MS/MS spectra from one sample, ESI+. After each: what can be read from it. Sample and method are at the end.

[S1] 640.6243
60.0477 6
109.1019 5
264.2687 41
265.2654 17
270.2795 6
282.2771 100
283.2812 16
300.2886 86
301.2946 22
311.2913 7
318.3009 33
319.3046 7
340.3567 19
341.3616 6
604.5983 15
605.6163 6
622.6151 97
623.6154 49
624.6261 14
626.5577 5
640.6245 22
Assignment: Losses from the precursor: H2O to 622.6151, 2 H2O to 604.5983. Likely the lipid Cer 40:0;O3 (C40H81NO4, [M+H]+). (p = 0.75). tR 10.7 min.

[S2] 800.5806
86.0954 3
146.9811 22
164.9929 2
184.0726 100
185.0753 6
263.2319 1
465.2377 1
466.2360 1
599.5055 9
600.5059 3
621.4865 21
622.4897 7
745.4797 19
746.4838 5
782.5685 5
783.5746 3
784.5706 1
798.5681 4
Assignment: Tentatively the lipid PC 36:3;O (C44H82NO9P, [M+H]+). (p = 0.57). tR 9.8 min.

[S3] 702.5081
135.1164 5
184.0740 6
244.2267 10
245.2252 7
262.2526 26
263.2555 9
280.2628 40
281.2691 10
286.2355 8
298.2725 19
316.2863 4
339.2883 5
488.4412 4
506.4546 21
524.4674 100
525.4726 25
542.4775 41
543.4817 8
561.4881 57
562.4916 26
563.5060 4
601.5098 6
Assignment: Losses from the precursor: C2H8NO4P to 561.4881. Best ion formula, uncertain: C38H73NO8P+. Class: Glycerophospholipids. (p = 0.76). tR 9.1 min.

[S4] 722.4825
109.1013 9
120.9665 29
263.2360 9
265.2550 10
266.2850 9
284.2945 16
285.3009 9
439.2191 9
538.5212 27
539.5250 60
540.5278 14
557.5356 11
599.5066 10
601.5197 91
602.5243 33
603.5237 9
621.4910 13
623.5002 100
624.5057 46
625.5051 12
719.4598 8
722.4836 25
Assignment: Small ions: 109.1013 C8H13+. tR 10.5 min.

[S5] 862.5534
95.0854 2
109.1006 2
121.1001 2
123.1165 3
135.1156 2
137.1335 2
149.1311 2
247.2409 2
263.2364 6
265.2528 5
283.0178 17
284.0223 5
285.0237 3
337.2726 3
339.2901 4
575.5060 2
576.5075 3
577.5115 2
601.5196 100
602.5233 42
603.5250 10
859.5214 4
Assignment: Likely the lipid PI 36:3 (C45H81O13P, [M+H]+). The selected precursor is its M+1 isotope peak. (p = 0.75). tR 9.0 min.

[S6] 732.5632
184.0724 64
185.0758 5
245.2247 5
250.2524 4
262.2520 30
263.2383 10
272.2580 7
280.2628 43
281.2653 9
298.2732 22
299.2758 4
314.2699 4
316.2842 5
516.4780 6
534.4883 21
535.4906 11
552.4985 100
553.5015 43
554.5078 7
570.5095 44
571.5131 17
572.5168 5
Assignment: Losses from the precursor: C6H10O5 to 570.5095, C6H12O6 to 552.4985. tR 9.6 min.

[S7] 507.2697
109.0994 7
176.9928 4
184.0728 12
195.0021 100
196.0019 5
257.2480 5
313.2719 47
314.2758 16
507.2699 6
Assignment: Likely the lipid LPG 16:0 (C22H45O9P, [M+Na]+). (p = 0.86). tR 6.9 min.

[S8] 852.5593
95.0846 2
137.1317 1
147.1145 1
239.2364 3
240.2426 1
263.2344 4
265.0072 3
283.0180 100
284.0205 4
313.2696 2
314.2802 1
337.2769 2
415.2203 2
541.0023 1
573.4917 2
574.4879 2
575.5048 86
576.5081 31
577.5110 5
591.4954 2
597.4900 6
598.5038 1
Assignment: Best ion formula, uncertain: C43H83NO13P+. (p = 0.54). tR 7.3 min.

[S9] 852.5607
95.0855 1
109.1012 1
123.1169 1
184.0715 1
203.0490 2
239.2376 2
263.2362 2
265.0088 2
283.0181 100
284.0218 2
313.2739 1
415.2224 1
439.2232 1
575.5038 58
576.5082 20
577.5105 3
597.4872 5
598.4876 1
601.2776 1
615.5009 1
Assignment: Best ion formula, uncertain: C43H83NO13P+. tR 8.7 min.

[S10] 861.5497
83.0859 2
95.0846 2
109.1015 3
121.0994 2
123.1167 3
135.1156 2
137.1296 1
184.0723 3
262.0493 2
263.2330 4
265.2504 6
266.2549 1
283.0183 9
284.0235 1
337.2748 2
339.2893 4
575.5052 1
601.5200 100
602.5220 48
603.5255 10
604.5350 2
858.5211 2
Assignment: Likely formula C45H81O13P ([M+H]+, ion C45H82O13P+). (p = 0.84). tR 9.8 min.

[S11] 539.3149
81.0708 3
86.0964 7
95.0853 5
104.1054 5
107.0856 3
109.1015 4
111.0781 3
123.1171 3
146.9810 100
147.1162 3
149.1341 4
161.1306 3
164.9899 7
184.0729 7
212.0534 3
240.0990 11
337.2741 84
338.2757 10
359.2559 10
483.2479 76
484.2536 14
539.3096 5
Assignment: Losses from the precursor: C4H8 to 483.2479. Small ions: 86.0964 C5H12N+. tR 6.7 min.

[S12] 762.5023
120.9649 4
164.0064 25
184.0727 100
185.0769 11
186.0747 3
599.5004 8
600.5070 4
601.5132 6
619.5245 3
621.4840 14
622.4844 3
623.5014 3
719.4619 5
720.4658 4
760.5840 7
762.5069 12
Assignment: Losses from the precursor: C2H8NO4P to 621.4840. Best ion formula, uncertain: C41H74NNaO8P+. Class: Glycerophospholipids. (p = 0.74). tR 8.0 min.

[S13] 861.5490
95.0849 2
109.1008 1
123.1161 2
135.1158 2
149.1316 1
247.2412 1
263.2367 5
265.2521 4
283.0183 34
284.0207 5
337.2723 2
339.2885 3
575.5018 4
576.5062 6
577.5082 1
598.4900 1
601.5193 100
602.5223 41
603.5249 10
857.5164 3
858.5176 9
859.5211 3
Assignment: Likely formula C45H81O13P ([M+H]+, ion C45H82O13P+). (p = 0.84). tR 9.0 min.

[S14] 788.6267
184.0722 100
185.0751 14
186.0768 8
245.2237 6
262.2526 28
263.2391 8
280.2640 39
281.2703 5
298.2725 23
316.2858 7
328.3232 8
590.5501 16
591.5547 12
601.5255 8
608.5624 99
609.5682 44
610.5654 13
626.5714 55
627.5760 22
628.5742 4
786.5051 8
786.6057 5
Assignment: Losses from the precursor: C6H10O5 to 626.5714, C6H12O6 to 608.5624. tR 10.7 min.

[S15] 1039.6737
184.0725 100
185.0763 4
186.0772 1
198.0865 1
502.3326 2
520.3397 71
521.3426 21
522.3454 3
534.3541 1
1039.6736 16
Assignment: Best ion formula, uncertain: C52H101N2O14P2+. Class: Glycerophospholipids. (p = 0.78). tR 6.7 min.

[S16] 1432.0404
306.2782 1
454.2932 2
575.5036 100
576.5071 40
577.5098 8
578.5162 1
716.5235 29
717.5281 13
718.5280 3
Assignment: The ion is C78H149N2O16P2+. This ion alone may not settle the call. Some main peaks are unassigned, so the spectrum may be mixed. tR 9.4 min.

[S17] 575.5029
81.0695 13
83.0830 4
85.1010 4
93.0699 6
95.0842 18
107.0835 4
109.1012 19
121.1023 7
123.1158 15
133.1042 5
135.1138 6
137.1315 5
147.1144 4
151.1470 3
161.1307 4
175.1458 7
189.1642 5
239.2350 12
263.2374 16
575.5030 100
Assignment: Best ion formula, uncertain: C37H67O4+. (p = 0.56). tR 7.3 min.

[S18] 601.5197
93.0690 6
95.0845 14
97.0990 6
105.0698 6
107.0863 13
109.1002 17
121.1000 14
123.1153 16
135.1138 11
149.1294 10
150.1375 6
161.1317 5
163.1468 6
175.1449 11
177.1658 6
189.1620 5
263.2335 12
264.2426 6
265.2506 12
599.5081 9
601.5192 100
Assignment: Likely formula C39H70O5 ([M+H-H2O]+, ion C39H69O4+). (p = 0.79). tR 9.1 min.

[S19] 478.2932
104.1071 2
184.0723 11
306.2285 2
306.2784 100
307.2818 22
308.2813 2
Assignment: [M+H]+ of C23H44NO7P; a weak lead is GP-NAE 18:2, CCCCCC=CCC=CCCCCCCCC(=O)NCCOP(=O)(O)OCC(O)CO or something close to it. Class: Glycerophospholipids. (p = 0.58). tR 6.5 min.
Structure candidates for C23H44NO7P [M+H]+, most likely first: GP-NAE 18:2, CCCCCC=CCC=CCCCCCCCC(=O)NCCOP(=O)(O)OCC(O)CO 0.58 | not listed 0.42

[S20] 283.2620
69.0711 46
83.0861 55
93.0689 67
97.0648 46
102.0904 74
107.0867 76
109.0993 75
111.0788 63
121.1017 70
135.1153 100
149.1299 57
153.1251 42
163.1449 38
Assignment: The ion is C18H35O2+. A better scan would help confirm this. tR 9.0 min.

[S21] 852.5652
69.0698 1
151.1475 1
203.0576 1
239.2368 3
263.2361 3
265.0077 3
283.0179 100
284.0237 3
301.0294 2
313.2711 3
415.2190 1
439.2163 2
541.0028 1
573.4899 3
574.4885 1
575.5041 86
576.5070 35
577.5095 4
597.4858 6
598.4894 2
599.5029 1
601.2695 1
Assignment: Best ion formula, uncertain: C43H83NO13P+. (p = 0.54). tR 7.9 min.

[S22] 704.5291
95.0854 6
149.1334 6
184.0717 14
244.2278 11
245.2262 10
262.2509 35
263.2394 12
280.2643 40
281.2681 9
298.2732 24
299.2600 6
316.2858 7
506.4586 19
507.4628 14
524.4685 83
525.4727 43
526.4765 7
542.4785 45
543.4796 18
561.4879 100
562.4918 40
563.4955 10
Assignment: Tentatively the lipid HexCer 32:1;O4 (C38H73NO10, [M+H]+). (p = 0.64). tR 9.1 min.

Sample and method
Source given for the study: food metagenome
Acquired on: maXis
Sample metadata: extract: ethanol-water (19:1); method: C18 reverse phase UHPLC, maXis Impact HD, ESI positive, LC-MS/MS; material: cicerchia; food source: plant
Title: GFOP - Food - Italy - Italy plate1
Keywords: food, Italy
